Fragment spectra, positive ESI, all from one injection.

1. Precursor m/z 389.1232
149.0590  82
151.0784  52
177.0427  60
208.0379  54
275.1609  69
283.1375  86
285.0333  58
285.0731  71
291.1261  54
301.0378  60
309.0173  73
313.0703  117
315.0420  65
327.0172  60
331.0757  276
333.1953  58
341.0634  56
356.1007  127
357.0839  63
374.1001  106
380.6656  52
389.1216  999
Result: Composition C20H21O8+; not identified further. A better scan would help confirm this. Observed at 5.9 min.

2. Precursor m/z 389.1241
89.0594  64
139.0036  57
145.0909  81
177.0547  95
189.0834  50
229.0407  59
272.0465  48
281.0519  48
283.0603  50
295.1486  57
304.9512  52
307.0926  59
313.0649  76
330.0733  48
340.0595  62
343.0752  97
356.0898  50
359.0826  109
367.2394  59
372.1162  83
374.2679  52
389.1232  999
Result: Composition C20H21O8+; not identified further. A better scan would help confirm this. Observed at 6.0 min.

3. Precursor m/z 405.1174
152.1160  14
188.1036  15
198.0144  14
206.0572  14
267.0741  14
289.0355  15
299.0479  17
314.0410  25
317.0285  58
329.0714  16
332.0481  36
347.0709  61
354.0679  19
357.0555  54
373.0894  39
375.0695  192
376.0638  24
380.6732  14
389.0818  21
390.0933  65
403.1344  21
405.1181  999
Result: C20H21O9+; most likely C20H20O9 as [M+H]+. No structure assigned. Observed at 6.0 min.
Assigned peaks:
m/z 405.1181 precursor
m/z 389.0818 C19H17O9+ (loss of CH4)
m/z 375.0695 C18H15O9+ (loss of C2H6)
m/z 373.0894 C19H17O8+ (loss of CH4O)
m/z 317.0285 C15H9O8+ (loss of C5H12O)
m/z 289.0355 C14H9O7+
Possible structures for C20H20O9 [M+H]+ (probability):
5,3'-dihydroxy-3,6,7,8,4'-pentamethoxyflavone, COc1ccc(-c2oc3c(OC)c(OC)c(OC)c(O)c3c(=O)c2OC)cc1O, p=0.18
5,4'-Dihydroxy-3,6,7,8,3'-pentamethoxyflavone, COc1cc(-c2oc3c(OC)c(OC)c(OC)c(O)c3c(=O)c2OC)ccc1O, p=0.06
COc1cc(-c2oc3c(OC)c(OC)c(O)c(OC)c3c(=O)c2OC)ccc1O, p=0.04
3,5-dihydroxy-6,7,8,3',4'-pentamethoxyflavone, COc1ccc(-c2oc3c(OC)c(OC)c(OC)c(O)c3c(=O)c2O)cc1OC, p=0.03
COc1cc(-c2oc3c(OC)c(OC)c(OC)c(OC)c3c(=O)c2O)ccc1O, p=0.03
none of these, p=0.66

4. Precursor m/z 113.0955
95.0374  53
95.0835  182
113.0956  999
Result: Composition C7H13O+; not identified further. A better scan would help confirm this. Observed at 6.1 min.

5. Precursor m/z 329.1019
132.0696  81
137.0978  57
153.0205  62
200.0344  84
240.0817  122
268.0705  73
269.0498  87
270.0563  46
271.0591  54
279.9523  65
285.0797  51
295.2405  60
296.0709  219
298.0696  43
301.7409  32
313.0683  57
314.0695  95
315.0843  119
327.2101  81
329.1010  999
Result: Composition C18H17O6+; not identified further. A better scan would help confirm this. Observed at 6.2 min.

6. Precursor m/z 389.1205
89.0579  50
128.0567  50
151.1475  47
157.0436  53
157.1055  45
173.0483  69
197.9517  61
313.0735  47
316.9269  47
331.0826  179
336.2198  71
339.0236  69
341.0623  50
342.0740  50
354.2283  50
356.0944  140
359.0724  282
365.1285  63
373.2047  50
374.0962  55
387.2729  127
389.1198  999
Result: Tentative composition C20H21O8+. A better scan would help confirm this. Observed at 6.2 min.

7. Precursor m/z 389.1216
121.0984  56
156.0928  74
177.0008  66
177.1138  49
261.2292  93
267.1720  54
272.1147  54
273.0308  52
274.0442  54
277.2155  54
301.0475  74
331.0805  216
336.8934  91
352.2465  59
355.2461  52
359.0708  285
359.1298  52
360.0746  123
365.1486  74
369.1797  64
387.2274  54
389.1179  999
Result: Tentative composition C20H21O8+. A better scan would help confirm this. Observed at 6.3 min.

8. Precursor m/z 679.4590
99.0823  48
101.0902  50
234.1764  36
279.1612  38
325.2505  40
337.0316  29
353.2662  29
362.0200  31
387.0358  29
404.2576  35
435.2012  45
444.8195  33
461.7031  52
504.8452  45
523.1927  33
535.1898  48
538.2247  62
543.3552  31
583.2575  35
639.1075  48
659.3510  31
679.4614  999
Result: Tentative composition C33H68NaO12+. Another ion of the same compound would help confirm this. Observed at 6.3 min.

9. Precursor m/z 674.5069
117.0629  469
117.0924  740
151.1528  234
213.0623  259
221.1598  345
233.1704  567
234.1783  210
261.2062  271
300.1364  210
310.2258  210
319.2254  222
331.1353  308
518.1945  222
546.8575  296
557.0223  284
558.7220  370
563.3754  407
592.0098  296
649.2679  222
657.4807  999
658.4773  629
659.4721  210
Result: Tentative composition C33H72NO12+. Another ion of the same compound would help confirm this. Some main peaks are unassigned, so the spectrum may be mixed. Observed at 6.3 min.

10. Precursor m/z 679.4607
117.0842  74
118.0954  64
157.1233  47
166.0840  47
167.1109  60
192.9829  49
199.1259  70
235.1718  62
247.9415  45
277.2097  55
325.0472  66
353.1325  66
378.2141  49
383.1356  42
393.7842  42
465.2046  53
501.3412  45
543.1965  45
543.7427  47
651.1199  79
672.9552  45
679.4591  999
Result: Tentative composition C33H68NaO12+. Another ion of the same compound would help confirm this. Observed at 6.4 min.

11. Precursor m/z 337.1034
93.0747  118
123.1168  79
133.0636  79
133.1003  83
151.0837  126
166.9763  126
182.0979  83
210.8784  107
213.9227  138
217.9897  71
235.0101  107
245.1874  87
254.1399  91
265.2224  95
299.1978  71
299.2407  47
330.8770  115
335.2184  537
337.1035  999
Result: Tentative composition C18H18NaO5+. Another ion of the same compound would help confirm this. Observed at 6.4 min.

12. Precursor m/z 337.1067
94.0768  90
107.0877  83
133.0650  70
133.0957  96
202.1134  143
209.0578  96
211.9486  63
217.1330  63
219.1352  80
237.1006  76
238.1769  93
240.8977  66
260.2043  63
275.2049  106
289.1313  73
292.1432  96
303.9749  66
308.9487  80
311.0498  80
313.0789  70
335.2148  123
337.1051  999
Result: Tentative composition C18H18NaO5+. Another ion of the same compound would help confirm this. Observed at 6.4 min.

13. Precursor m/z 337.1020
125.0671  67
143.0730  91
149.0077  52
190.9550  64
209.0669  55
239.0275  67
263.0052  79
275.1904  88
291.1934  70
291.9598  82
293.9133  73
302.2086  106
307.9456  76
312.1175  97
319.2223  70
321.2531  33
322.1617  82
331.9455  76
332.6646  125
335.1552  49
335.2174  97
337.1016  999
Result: Tentative composition C18H18NaO5+. Another ion of the same compound would help confirm this. Observed at 6.4 min.

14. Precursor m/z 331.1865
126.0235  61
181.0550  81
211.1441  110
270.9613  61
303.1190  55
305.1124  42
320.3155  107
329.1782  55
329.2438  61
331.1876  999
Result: Tentative composition C18H28NaO4+. Another ion of the same compound would help confirm this. Observed at 6.5 min.

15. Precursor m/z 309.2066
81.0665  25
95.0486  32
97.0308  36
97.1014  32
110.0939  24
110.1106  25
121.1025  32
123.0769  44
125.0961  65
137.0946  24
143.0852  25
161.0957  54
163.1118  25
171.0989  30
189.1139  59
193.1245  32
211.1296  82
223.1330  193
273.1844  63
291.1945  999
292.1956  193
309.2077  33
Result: C18H29O4+; most likely C18H28O4 as [M+H]+. No structure assigned. Observed at 6.5 min.
Assigned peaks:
m/z 309.2077 precursor
m/z 291.1945 C18H27O3+ (loss of H2O)
m/z 273.1844 C18H25O2+ (loss of 2 H2O)
m/z 223.1330 C13H19O3+ (loss of C5H10O)
m/z 161.0957 C11H13O+
m/z 125.0961 C8H13O+

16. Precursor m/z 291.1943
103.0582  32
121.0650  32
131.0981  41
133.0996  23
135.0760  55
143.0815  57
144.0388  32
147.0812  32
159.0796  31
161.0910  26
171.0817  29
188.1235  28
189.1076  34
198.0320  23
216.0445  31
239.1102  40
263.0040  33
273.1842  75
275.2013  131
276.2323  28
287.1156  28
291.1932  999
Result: Tentative composition C18H27O3+. Observed at 6.5 min.

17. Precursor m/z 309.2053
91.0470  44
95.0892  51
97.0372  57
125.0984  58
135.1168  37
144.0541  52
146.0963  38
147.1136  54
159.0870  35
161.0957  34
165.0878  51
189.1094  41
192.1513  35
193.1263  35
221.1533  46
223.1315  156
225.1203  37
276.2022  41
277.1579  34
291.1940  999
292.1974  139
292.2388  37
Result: Tentative composition C18H29O4+. Observed at 6.5 min.
Assigned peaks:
m/z 291.1940 C18H27O3+ (loss of H2O)
m/z 223.1315 C13H19O3+ (loss of C5H10O)
m/z 221.1533 C14H21O2+ (loss of C4H8O2)

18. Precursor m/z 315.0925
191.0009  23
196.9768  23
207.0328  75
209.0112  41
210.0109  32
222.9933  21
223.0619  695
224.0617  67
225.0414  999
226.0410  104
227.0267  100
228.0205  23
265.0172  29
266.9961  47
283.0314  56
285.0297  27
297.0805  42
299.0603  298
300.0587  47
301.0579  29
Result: Reads as siloxane background ion. Observed at 6.6 min.

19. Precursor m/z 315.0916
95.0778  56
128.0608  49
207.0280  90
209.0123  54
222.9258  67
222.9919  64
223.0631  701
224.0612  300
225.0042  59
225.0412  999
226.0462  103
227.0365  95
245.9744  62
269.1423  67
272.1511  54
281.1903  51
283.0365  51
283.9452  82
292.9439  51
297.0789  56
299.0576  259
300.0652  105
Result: Reads as siloxane background ion. Observed at 6.6 min.

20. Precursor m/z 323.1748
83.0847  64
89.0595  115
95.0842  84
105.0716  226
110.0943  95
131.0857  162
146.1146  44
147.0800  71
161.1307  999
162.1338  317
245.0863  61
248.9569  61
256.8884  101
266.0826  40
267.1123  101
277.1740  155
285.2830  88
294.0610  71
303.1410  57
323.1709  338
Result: C20H23N2O2+; most likely C20H22N2O2 as [M+H]+. No structure assigned. Observed at 6.7 min.
Assigned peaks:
m/z 323.1709 precursor
m/z 267.1123 C16H15N2O2+ (loss of C4H8)
m/z 161.1307 C12H17+
m/z 147.0800 C10H11O+
m/z 131.0857 C10H11+
m/z 95.0842 C7H11+
m/z 83.0847 C6H11+
Possible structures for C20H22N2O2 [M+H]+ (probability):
CC(C)(C)c1ccc(CCOc2ncnc3cc(O)ccc23)cc1 (in silico), p=0.14
none of these, p=0.86

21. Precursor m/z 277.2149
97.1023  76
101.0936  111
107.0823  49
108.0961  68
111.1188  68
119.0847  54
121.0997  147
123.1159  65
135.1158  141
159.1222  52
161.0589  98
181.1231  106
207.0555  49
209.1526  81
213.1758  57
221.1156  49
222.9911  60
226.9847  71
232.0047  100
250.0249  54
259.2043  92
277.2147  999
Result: Tentative composition C18H29O2+. Observed at 6.8 min.

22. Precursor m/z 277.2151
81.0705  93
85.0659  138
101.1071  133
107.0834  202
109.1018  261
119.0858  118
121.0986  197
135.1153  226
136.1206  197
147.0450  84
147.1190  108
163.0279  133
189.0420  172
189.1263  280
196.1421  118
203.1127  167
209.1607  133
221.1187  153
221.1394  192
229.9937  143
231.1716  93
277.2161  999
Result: Tentative composition C18H29O2+. Some main peaks are unassigned, so the spectrum may be mixed. Observed at 6.8 min.

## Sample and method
Species: Citrus sinensis
Acquired on: maXis 4G
Extract: ethanol (100%)
Material: leaf
Title: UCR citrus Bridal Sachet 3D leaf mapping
Tags: citrus, orange, HLB, greening, leaf
Repository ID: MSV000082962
